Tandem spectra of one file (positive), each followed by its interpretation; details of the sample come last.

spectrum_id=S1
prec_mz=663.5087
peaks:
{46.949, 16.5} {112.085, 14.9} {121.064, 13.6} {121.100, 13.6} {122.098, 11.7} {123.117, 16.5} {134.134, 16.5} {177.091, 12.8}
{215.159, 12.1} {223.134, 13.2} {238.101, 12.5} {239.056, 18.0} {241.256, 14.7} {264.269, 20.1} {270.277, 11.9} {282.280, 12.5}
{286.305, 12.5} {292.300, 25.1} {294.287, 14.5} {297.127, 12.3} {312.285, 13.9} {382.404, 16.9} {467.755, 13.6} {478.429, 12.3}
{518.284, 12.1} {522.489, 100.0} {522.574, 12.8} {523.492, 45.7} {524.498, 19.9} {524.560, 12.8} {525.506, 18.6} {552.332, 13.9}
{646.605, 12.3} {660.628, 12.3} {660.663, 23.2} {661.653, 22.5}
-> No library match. No confident formula. Precursor loses C2H8NO4P to 522.489. Small ions: 123.117 C9H15+. Retention time: 9.9 min.

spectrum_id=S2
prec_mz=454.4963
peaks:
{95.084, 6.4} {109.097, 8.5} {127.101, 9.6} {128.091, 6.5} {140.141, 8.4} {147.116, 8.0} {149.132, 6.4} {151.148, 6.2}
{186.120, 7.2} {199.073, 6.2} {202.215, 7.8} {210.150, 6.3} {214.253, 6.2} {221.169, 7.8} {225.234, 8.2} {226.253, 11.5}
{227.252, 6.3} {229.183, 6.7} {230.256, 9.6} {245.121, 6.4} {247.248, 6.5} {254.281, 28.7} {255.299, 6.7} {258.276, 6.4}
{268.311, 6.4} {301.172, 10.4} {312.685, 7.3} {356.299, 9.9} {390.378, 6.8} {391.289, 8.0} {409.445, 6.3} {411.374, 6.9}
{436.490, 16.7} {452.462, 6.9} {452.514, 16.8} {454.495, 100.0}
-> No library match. No confident formula. Small ions: 151.148 C11H19+, 147.116 C11H15+. Retention time: 10.9 min.

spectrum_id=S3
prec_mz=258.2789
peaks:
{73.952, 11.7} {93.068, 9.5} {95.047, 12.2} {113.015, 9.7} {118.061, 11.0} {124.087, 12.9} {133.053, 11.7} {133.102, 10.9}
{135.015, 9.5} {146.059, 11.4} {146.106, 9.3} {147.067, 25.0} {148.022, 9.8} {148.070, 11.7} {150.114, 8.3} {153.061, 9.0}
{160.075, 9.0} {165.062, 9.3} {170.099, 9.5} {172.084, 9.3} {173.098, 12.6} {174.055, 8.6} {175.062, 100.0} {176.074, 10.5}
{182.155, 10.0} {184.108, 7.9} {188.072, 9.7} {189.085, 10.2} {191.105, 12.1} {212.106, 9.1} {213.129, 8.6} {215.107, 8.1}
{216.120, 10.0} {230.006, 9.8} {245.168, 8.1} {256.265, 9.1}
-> Tentative composition C16H36NO+. Some main peaks are unassigned, so the spectrum may be mixed. Retention time: 9.9 min.

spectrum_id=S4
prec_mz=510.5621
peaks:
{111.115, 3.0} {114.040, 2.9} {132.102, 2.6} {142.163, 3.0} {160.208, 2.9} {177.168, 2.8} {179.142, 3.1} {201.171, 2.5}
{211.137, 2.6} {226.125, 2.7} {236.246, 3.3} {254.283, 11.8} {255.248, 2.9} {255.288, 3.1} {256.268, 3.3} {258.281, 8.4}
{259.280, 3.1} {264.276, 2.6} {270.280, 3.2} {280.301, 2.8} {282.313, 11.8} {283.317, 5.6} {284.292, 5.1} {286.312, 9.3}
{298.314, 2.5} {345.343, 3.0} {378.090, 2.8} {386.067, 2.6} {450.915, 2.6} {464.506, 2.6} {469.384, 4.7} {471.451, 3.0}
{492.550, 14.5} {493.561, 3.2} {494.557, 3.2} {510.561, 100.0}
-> Tentative composition C34H72NO+. Retention time: 12.4 min.

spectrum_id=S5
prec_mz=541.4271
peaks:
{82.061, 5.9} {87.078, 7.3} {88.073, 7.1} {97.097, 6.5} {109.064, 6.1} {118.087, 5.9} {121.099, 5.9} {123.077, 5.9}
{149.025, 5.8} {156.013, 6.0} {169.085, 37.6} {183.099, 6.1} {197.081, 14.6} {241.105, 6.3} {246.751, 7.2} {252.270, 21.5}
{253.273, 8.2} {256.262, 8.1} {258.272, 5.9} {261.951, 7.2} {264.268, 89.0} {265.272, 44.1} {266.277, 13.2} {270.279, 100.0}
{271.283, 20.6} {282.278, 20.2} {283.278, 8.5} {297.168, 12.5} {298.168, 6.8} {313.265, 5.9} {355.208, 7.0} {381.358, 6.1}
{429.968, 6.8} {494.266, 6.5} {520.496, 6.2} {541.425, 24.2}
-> Tentative composition C31H58NO6+. What was isolated is the M+1 isotope of that ion. Retention time: 8.3 min.

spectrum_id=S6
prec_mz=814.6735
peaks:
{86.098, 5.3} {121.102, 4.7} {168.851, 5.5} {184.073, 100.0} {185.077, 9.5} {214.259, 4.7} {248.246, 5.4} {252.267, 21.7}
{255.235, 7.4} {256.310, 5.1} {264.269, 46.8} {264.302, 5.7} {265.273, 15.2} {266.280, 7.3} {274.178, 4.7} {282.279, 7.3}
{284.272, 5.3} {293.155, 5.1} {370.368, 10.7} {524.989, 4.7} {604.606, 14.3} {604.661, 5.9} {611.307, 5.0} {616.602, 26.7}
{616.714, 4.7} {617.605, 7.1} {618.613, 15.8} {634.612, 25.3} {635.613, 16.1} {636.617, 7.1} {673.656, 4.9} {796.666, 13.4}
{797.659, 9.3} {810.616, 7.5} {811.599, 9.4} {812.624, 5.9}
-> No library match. No confident formula. Precursor loses H2O to 796.666, C6H12O6 to 634.612. Retention time: 12.8 min.

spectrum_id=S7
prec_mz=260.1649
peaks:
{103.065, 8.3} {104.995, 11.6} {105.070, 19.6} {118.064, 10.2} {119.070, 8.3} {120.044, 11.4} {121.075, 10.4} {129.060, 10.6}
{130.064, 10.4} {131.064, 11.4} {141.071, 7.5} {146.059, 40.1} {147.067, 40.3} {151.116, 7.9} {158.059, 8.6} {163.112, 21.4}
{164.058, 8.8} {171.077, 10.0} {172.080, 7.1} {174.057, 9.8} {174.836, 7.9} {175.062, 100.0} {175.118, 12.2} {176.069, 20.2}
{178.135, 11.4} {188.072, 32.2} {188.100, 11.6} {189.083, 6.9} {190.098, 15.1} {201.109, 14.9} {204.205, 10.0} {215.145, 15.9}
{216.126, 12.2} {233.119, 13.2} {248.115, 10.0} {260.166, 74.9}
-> Likely 2-heptyl-3-hydroxy-4(1H)-Quinolone, CCCCCCCc1nc2ccccc2c(O)c1O or a close isomer (C16H21NO2, [M+H]+). Retention time: 11.3 min.
Peaks:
  m/z 260.166 precursor
  m/z 190.098 C12H14O2+•
  m/z 188.072 C11H10NO2+ (C5H12 lost)
  m/z 178.135 C12H18O+•
  m/z 175.062 C10H9NO2+•
  m/z 163.112 C11H15O+ (C5H7NO lost)
  m/z 147.067 C9H9NO+•
  m/z 146.059 C9H8NO+ (C7H14O lost)
  m/z 141.071 C11H9+ (C5H13NO2 lost)
  m/z 130.064 C9H8N+ (C7H14O2 lost)
  m/z 120.044 C7H6NO+ (C9H16O lost)
  m/z 105.070 C8H9+ (C8H13NO2 lost)
Structure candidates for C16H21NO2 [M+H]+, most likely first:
  2-heptyl-3-hydroxy-4(1H)-Quinolone, CCCCCCCc1nc2ccccc2c(O)c1O, p=0.43
  other, p=0.57

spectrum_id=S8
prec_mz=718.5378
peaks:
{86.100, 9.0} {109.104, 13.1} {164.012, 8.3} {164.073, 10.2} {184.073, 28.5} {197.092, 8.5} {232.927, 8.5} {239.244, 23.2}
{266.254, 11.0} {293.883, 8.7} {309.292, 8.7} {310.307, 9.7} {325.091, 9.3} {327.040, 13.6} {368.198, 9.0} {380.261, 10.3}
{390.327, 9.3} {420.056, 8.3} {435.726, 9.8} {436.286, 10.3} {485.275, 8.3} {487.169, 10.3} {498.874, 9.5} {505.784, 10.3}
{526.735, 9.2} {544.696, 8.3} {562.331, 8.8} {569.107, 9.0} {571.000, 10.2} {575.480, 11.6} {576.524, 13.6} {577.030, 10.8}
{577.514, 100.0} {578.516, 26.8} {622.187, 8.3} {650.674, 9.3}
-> Composition C39H77NO8P+; not identified further. Retention time: 13.5 min.

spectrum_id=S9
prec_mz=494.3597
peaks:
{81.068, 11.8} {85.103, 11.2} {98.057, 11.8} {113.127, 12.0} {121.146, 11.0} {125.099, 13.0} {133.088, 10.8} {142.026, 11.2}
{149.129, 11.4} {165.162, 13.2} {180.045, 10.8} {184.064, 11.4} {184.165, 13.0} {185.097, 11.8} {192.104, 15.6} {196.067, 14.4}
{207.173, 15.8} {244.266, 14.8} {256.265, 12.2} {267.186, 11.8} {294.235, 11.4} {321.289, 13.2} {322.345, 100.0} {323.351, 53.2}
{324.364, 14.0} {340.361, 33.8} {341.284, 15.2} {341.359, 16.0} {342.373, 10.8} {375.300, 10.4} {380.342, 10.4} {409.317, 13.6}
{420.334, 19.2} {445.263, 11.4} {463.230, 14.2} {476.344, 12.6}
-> Tentative composition C25H53NO6P+. Retention time: 8.4 min.

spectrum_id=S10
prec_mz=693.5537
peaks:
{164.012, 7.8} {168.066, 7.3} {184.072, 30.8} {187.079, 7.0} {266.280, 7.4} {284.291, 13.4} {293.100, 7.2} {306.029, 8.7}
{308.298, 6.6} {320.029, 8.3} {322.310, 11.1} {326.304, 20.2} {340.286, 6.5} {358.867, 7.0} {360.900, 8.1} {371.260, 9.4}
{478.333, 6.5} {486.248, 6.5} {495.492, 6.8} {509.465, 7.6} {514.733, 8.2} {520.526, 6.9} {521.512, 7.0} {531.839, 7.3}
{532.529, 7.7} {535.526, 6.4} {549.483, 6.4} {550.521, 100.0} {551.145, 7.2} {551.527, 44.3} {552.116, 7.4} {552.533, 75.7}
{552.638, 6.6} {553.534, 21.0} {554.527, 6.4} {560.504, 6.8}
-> Composition C37H78N2O7P+; not identified further. This scan alone may not settle the call. Retention time: 13.4 min.

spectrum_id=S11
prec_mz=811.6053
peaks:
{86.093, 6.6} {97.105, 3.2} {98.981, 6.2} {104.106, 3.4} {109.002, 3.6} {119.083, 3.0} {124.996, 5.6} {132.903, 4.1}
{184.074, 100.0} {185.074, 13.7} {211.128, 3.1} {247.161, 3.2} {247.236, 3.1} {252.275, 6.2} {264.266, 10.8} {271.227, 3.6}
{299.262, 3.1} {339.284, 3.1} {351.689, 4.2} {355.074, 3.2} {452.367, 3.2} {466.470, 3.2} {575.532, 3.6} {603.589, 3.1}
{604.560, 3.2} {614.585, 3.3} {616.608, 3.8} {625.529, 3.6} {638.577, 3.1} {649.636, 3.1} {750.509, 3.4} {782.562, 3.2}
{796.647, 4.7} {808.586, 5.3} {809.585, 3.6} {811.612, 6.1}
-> A weak lead: PC 38:4, C46H84NO8P, [M+H]+. What was isolated is the M+1 isotope of that ion. Retention time: 12.3 min.

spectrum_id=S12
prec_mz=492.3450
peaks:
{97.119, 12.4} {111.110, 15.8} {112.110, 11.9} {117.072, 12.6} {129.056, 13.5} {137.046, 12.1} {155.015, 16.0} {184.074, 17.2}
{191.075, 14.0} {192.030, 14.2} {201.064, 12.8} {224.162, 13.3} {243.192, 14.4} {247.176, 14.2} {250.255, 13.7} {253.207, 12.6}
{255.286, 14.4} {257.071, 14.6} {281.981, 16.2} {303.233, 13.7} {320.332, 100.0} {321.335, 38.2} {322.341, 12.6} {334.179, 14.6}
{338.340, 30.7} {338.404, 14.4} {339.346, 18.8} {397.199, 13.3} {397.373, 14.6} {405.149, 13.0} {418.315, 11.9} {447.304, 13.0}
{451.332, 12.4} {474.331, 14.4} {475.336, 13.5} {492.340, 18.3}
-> Tentative composition C25H51NO6P+. Retention time: 7.7 min.

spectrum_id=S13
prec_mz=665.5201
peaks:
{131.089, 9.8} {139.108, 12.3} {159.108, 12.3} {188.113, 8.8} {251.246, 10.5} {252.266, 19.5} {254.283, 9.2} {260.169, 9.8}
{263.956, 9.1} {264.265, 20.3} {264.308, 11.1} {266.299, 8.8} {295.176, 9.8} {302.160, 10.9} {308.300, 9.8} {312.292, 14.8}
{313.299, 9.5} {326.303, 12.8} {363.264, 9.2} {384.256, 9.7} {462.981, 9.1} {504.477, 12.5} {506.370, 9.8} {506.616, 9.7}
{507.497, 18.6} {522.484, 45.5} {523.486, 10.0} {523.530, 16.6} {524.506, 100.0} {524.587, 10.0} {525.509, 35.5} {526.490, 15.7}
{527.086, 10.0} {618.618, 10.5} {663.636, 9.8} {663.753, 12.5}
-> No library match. No confident formula. Retention time: 9.6 min.

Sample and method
Organism: Homo sapiens sputum microbiota
Instrument: maXis
Treatment: sputum alone (no food)
Material: cystic fibrosis sputum
Dataset: CF Sputum vs. Food
